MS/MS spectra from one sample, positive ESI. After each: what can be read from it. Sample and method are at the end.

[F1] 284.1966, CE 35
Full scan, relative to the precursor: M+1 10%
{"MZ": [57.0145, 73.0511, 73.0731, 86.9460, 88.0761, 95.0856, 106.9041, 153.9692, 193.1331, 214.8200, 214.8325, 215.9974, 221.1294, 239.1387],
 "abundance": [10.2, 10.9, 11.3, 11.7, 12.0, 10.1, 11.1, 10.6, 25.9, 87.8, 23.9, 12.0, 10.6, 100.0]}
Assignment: Best ion formula, uncertain: C14H26N3O3+. This scan alone may not settle the call. Retention time: 75 s.

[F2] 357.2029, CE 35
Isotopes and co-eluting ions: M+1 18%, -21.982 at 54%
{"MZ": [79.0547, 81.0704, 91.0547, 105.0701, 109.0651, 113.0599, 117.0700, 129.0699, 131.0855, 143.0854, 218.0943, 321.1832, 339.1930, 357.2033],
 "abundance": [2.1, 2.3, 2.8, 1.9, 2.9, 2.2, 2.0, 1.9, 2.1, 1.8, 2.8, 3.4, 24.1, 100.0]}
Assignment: C20H30NaO4+; most likely C20H30O4 as [M+Na]+. No structure assigned. Another ion of the same compound would help confirm this. Confidence 0.78. Retention time: 90 s.
Peak formulas, by exact mass: 79.0547 C6H7+; 81.0704 C6H9+; 91.0547 C7H7+; 105.0701 C8H9+; 109.0651 C7H9O+; 113.0599 C6H9O2+; 117.0700 C9H9+; 129.0699 C10H9+; 131.0855 C10H11+; 143.0854 C11H11+; 218.0943 C13H14O3+•; 339.1930 C20H28NaO3+ loss of H2O; 357.2033 precursor

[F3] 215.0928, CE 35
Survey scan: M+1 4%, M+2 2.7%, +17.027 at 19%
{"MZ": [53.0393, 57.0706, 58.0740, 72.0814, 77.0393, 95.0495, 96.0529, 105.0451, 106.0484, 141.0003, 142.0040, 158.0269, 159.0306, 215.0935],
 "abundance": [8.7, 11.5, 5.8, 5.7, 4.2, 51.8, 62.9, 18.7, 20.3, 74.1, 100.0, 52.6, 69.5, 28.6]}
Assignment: Neutral losses: C4H8 to 159.0306. By mass alone: 105.0451 C6H5N2+, 95.0495 C6H7O+, 72.0814 C4H10N+. No formula scored well. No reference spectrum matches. Retention time: 74 s.

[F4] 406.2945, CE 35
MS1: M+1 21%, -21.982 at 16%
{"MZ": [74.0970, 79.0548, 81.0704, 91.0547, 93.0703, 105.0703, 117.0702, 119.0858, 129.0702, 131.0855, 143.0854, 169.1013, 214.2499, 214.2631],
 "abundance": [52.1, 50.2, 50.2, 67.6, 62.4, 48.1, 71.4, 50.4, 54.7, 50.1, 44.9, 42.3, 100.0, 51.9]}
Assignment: Best ion formula, uncertain: C24H40NO4+. Confidence 0.70. Retention time: 91 s.
Peak formulas, by exact mass: 74.0970 C4H12N+; 79.0548 C6H7+; 81.0704 C6H9+; 91.0547 C7H7+; 93.0703 C7H9+; 105.0703 C8H9+; 117.0702 C9H9+; 119.0858 C9H11+; 129.0702 C10H9+; 131.0855 C10H11+; 143.0854 C11H11+; 169.1013 C13H13+

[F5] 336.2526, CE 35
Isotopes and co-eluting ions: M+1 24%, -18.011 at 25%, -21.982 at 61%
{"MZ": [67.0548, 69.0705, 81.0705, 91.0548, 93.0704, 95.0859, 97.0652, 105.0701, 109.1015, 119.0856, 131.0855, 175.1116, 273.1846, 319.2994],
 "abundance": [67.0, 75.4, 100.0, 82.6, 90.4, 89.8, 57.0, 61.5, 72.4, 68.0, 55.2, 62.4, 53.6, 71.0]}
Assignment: C20H34NO3+; most likely C20H30O3 as [M+NH4]+. No structure assigned. Confidence 0.70. Retention time: 86 s.
Peak formulas, by exact mass: 67.0548 C5H7+; 69.0705 C5H9+; 81.0705 C6H9+; 91.0548 C7H7+; 93.0704 C7H9+; 95.0859 C7H11+; 97.0652 C6H9O+; 105.0701 C8H9+; 109.1015 C8H13+; 119.0856 C9H11+; 131.0855 C10H11+; 175.1116 C12H15O+; 273.1846 C18H25O2+ loss of C2H9NO

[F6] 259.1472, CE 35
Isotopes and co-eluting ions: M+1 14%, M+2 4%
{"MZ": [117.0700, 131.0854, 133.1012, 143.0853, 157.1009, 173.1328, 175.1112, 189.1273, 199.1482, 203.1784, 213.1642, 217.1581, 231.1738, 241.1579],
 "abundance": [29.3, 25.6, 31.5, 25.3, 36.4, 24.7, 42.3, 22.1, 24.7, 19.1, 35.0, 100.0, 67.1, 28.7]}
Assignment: By mass alone: 133.1012 C10H13+, 131.0854 C10H11+, 117.0700 C9H9+. No formula scored well. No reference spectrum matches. Retention time: 78 s.

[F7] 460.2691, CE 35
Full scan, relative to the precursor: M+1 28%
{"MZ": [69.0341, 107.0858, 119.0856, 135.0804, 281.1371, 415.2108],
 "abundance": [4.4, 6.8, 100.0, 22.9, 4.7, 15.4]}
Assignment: Best ion formula, uncertain: C26H38NO6+. This scan alone may not settle the call. Confidence 0.80. Retention time: 75 s.
Peak formulas, by exact mass: 69.0341 C4H5O+; 107.0858 C8H11+; 119.0856 C9H11+; 135.0804 C9H11O+

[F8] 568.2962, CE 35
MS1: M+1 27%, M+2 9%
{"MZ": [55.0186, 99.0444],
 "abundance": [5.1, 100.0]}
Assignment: C25H46NO13+; most likely C25H42O13 as [M+NH4]+. No structure assigned. Confidence 0.86. Retention time: 72 s.
Peak formulas, by exact mass: 55.0186 C3H3O+; 99.0444 C5H7O2+

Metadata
Mass spectrometer: Q Exactive
Run details: method: HILIC positive mode DDA; dose: 90 nM; latitude and longitude as deposited: 48.15 N, 123.01 W; material: marine particulate matter on filter; treatment: 13C7,15N-labelled homarine; setting: Puget Sound seawater, 8 m depth, summer; time: 48 hours
Study: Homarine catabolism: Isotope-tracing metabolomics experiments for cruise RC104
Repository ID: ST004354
